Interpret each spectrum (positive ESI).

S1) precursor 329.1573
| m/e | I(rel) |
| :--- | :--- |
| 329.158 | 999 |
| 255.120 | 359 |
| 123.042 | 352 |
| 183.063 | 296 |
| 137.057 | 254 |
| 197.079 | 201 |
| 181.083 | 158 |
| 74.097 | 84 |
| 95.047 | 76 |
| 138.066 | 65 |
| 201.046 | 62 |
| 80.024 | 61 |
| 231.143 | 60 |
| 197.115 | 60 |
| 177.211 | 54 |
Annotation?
Ion C14H26NaO7+, likely [M+Na]+ of C14H26O7; structure open. Retention time: 11.7 min.
Assigned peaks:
  329.158 precursor
  197.115 C9H18NaO3+
  197.079 C8H14NaO4+
  183.063 C7H12NaO4+
  181.083 C8H14NaO3+
  137.057 C6H10NaO2+
  123.042 C5H8NaO2+
  95.047 C4H8NaO+

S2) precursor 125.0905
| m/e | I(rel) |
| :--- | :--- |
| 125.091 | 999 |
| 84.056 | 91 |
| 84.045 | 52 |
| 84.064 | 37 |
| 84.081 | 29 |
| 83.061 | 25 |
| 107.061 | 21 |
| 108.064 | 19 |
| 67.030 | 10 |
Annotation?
Neutral losses: NH3 to 108.064. No confident formula. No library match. Retention time: 11.8 min.

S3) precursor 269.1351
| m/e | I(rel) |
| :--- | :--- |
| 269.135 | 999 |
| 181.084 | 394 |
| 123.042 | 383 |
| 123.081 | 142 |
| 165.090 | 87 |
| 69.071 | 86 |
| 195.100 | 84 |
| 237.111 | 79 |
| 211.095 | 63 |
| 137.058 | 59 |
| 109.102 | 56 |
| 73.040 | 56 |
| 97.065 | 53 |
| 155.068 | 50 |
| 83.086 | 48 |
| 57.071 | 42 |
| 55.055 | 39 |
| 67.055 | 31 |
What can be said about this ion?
Neutral losses: CH4O to 237.111. Low-mass fragments fit 109.102 C8H13+, 97.065 C6H9O+, 83.086 C6H11+, 73.040 C2H5N2O+, 69.071 C5H9+. No confident formula. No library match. Retention time: 11.8 min.

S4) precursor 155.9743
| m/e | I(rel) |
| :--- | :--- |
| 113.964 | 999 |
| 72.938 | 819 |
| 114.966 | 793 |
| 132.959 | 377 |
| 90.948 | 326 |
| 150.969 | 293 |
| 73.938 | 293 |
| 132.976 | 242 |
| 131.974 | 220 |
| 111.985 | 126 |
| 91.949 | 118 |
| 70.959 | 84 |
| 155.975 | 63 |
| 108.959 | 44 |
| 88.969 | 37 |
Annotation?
Reads as inorganic or metal-containing ion. Retention time: 12.1 min.

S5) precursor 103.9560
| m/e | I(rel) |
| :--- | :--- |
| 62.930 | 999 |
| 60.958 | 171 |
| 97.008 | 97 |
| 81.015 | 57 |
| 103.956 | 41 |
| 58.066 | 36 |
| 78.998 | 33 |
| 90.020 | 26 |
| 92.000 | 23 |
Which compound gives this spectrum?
Reads as inorganic or metal-containing ion. Retention time: 12.0 min.

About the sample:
Species: Homo sapiens
Mass spectrometer: Q Exactive
Preparation in this study: Fecal extracts analysed by C18 reversed-phase UHPLC, positive polarity LC-MS/MS on a Q Exactive.
Material: feces
Time: day 01
Method: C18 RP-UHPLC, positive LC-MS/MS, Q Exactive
Dataset: SEED - Hyperbaric Follow-Up Nov 2020
